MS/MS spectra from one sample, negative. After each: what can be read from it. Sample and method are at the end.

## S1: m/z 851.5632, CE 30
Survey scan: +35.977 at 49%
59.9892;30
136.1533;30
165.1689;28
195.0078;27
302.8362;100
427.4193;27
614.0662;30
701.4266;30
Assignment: Ion formula probably C47H81NO10P-. What was isolated is the M+1 isotope of that ion. Retention time: 9.9 min.

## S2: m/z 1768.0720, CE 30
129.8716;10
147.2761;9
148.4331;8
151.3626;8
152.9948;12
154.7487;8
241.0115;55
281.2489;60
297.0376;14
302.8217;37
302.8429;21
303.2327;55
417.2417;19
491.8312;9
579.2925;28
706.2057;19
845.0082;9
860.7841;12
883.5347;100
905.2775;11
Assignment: Ion formula probably C94H161O26P2-. This ion alone may not settle the call. Much of the strong signal is not assigned to this ion. Retention time: 9.9 min.

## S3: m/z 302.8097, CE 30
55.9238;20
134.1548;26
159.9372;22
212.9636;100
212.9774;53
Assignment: Reads as inorganic or metal-containing ion. Estimated probability 0.65. The spectrum may be mixed. Retention time: 9.9 min.

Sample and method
Instrument: Thermo Q Exactive HF-X Orbitrap
Run type: pooled QC
Method: data-dependent MS2, negative mode
Sample metadata: material: Hep3B Cells; chromatography: Reversed phase; Thermo Accucore C30 (150 x 2.1mm,2.6um)
Title: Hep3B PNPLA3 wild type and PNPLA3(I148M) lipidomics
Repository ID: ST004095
